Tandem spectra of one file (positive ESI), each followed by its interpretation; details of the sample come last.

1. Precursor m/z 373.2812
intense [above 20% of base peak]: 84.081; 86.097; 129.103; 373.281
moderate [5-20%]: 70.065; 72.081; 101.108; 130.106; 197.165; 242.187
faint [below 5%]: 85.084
[M+H]+ of C18H36N4O4; a weak lead is Leu-Lys-Leu, CC(C)CC(N)C(=O)NC(CCCCN)C(=O)NC(CC(C)C)C(=O)O or something close to it. Retention time: 1.8 min.
Fragment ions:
- 373.281: C18H37N4O4+ precursor
- 242.187: C12H24N3O2+
- 197.165: C11H21N2O+
- 129.103: C6H13N2O+
- 101.108: C5H13N2+
- 86.097: C5H12N+
- 84.081: C5H10N+
- 72.081: C4H10N+
- 70.065: C4H8N+

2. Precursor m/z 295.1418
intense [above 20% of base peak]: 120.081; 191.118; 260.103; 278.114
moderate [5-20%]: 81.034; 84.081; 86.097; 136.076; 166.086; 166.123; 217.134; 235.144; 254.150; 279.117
Ion formula probably C13H24KN2O3+. Another ion of the same compound would help confirm this. Retention time: 1.8 min.

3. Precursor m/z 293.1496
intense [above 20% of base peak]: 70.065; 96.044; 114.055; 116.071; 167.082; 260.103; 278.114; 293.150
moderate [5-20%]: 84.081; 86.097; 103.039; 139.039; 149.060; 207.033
Ion formula probably C15H21N2O4+. Retention time: 1.8 min.
Fragment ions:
- 293.150: C15H21N2O4+ precursor
- 167.082: C8H11N2O2+
- 149.060: C9H9O2+
- 139.039: C7H7O3+
- 116.071: C5H10NO2+
- 114.055: C5H8NO2+
- 103.039: C4H7O3+
- 96.044: C5H6NO+
- 86.097: C5H12N+
- 84.081: C5H10N+
- 70.065: C4H8N+

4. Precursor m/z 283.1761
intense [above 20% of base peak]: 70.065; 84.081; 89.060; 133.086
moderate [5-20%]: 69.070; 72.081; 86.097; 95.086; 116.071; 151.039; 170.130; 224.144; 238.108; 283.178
Low-mass fragments fit 170.130 C8H16N3O+, 133.086 C6H13O3+, 116.071 C5H10NO2+, 89.060 C4H9O2+, 86.097 C5H12N+, 84.081 C5H10N+, 72.081 C4H10N+, 70.065 C4H8N+, 69.070 C5H9+. Candidate ion formulas, none certain: C13H23N4O3+ (score 0.18, explains 80%). Retention time: 1.9 min.

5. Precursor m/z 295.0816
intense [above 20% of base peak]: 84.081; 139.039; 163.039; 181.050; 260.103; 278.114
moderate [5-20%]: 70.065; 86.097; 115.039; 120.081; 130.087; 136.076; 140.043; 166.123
Neutral losses: C5H8O4 to 163.039. Low-mass fragments fit 139.039 C7H7O3+, 136.076 C8H10NO+, 130.087 C6H12NO2+, 120.081 C8H10N+, 115.039 C5H7O3+, 86.097 C5H12N+, 84.081 C5H10N+, 70.065 C4H8N+. Retention time: 1.9 min.

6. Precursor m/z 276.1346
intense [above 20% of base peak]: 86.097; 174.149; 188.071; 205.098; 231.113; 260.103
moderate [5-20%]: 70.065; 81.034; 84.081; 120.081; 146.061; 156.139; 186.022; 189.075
[M+H]+ of C14H17N3O3; a weak lead is Alanyl-tryptophan, CC(N)C(=O)NC(Cc1c[nH]c2ccccc12)C(=O)O or something close to it. Likely class: Carboxylic acids and derivatives. Retention time: 1.9 min.
Fragment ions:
- 260.103: C13H14N3O3+ (loss of CH4)
- 231.113: C13H15N2O2+ (loss of CH3NO)
- 205.098: C11H13N2O2+ (loss of C3H5NO)
- 188.071: C11H10NO2+ (loss of C3H8N2O)
- 146.061: C9H8NO+
- 120.081: C8H10N+
- 86.097: C5H12N+
- 84.081: C5H10N+
- 81.034: C5H5O+
- 70.065: C4H8N+
Chance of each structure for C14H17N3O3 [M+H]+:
- Alanyl-tryptophan, CC(N)C(=O)NC(Cc1c[nH]c2ccccc12)C(=O)O (0.69)
- other (0.31)

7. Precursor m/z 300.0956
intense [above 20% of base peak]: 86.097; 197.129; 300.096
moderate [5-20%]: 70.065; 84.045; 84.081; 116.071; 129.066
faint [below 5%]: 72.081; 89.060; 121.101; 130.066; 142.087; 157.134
Likely formula C13H15N3O4 ([M+Na]+, ion C13H15N3NaO4+). Another ion of the same compound would help confirm this. Retention time: 1.8 min.
Fragment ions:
- 300.096: C13H15N3NaO4+ precursor
- 142.087: C7H12NO2+
- 130.066: C9H8N+
- 129.066: C5H9N2O2+
- 121.101: C9H13+
- 116.071: C5H10NO2+
- 89.060: C4H9O2+
- 86.097: C5H12N+
- 84.081: C5H10N+
- 84.045: C4H6NO+
- 72.081: C4H10N+
- 70.065: C4H8N+

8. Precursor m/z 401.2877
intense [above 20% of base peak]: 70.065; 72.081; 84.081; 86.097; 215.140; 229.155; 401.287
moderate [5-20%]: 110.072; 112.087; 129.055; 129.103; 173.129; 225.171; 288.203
Likely formula C18H36N6O4 ([M+H]+, ion C18H37N6O4+). This scan alone may not settle the call. Retention time: 1.9 min.
Fragment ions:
- 401.287: C18H37N6O4+ precursor
- 288.203: C12H26N5O3+
- 229.155: C11H21N2O3+
- 225.171: C11H21N4O+
- 215.140: C10H19N2O3+
- 173.129: C8H17N2O2+
- 129.103: C6H13N2O+
- 129.055: C6H9O3+
- 112.087: C5H10N3+
- 110.072: C5H8N3+
- 86.097: C5H12N+
- 84.081: C5H10N+
- 72.081: C4H10N+
- 70.065: C4H8N+
Chance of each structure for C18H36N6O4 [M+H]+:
- Arg-Ile-Ile, CCC(C)C(NC(=O)C(NC(=O)C(N)CCCN=C(N)N)C(C)CC)C(=O)O (0.08)
- Arg-Ile-Leu, CCC(C)C(NC(=O)C(N)CCCN=C(N)N)C(=O)NC(CC(C)C)C(=O)O (0.04)
- Arg-Leu-Ile, CCC(C)C(NC(=O)C(CC(C)C)NC(=O)C(N)CCCN=C(N)N)C(=O)O (0.03)
- other (0.85)

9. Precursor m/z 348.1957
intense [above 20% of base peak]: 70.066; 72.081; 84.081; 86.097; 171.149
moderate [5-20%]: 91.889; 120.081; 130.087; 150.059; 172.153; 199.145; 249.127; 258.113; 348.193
[M+H]+ of C15H29N3O4S; a weak lead is Val-Val-Met, CSCCC(NC(=O)C(NC(=O)C(N)C(C)C)C(C)C)C(=O)O or something close to it. Retention time: 1.8 min.
Fragment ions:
- 348.193: C15H30N3O4S+ precursor
- 249.127: C10H21N2O3S+ (loss of C5H9NO)
- 199.145: C10H19N2O2+
- 171.149: C9H19N2O+
- 150.059: C5H12NO2S+
- 130.087: C6H12NO2+
- 120.081: C8H10N+
- 86.097: C5H12N+
- 84.081: C5H10N+
- 72.081: C4H10N+
- 70.066: C4H8N+
Chance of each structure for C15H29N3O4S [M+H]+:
- Val-Val-Met, CSCCC(NC(=O)C(NC(=O)C(N)C(C)C)C(C)C)C(=O)O (0.53)
- other (0.47)

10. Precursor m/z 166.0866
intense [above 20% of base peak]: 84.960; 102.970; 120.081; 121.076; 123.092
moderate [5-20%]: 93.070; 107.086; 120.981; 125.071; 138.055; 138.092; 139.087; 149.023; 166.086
Ion formula C9H12NO2+; adduct and structure open. May be an in-source fragment. Much of the strong signal is not assigned to this ion. Retention time: 1.9 min.

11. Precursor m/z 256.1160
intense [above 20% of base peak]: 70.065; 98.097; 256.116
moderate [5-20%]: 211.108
Ion formula probably C10H19NNaO5+. This scan alone may not settle the call. Retention time: 1.8 min.
Fragment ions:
- 256.116: C10H19NNaO5+ precursor
- 98.097: C6H12N+
- 70.065: C4H8N+
Chance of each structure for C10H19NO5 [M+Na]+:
- Hopantenic acid, CC(C)(CO)C(O)C(=O)NCCCC(=O)O (0.22)
- other (0.78)

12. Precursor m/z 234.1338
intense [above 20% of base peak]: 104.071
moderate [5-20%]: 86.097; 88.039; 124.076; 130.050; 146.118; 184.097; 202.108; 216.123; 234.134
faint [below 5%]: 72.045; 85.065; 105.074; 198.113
[M+H]+ of C10H19NO5; best candidate, uncertain: Methyl pantothenate, COC(=O)CCNC(=O)C(O)C(C)(C)CO. Retention time: 1.8 min.
Fragment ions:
- 234.134: C10H20NO5+ precursor
- 216.123: C10H18NO4+ (loss of H2O)
- 202.108: C9H16NO4+ (loss of CH4O)
- 198.113: C10H16NO3+ (loss of 2 H2O)
- 184.097: C9H14NO3+ (loss of CH6O2)
- 146.118: C7H16NO2+ (loss of C3H4O3)
- 130.050: C5H8NO3+
- 124.076: C7H10NO+
- 104.071: C4H10NO2+
- 88.039: C3H6NO2+
- 86.097: C5H12N+
- 85.065: C5H9O+
- 72.045: C3H6NO+
Chance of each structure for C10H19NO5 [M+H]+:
- Methyl pantothenate, COC(=O)CCNC(=O)C(O)C(C)(C)CO (0.65)
- other (0.35)

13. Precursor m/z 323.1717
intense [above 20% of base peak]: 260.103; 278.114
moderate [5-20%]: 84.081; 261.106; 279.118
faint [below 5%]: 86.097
Likely formula C15H22N4O4 ([M+H]+, ion C15H23N4O4+). This scan alone may not settle the call. Retention time: 1.8 min.
Fragment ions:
- 278.114: C13H16N3O4+ (loss of C2H7N)
- 260.103: C13H14N3O3+ (loss of C2H9NO)
- 86.097: C5H12N+
- 84.081: C5H10N+

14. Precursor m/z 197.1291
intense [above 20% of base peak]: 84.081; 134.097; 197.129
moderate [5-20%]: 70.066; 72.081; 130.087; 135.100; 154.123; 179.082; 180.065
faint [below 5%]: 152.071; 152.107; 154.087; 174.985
Likely formula C10H16N2O2 ([M+H]+, ion C10H17N2O2+). Retention time: 1.8 min.
Fragment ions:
- 197.129: C10H17N2O2+ precursor
- 154.123: C9H16NO+ (loss of HNCO)
- 154.087: C8H12NO2+ (loss of C2H5N)
- 152.107: C9H14NO+ (loss of CH3NO)
- 152.071: C8H10NO2+ (loss of C2H7N)
- 134.097: C9H12N+ (loss of CH5NO2)
- 130.087: C6H12NO2+ (loss of C4H5N)
- 84.081: C5H10N+
- 72.081: C4H10N+
- 70.066: C4H8N+
Chance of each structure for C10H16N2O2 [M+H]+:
- alpha-Amino-1H-pyrrole-1-hexanoic acid, NC(CCCCn1cccc1)C(=O)O (0.43)
- Amyclenomycin, NC1C=CC(CCC(N)C(=O)O)C=C1 (0.04)
- other (0.53)

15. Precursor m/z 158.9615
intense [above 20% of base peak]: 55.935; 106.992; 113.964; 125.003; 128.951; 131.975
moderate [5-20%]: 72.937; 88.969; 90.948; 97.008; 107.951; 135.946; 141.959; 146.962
Likely inorganic or metal-containing ion. Retention time: 1.8 min.

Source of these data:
Organism or sample type: Homo sapiens
Acquired on: Q Exactive
Preparation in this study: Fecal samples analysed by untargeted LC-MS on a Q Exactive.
Clinical group: inflammatory bowel disease
Material: feces
Title: IBD Stool Samples Metabolomics
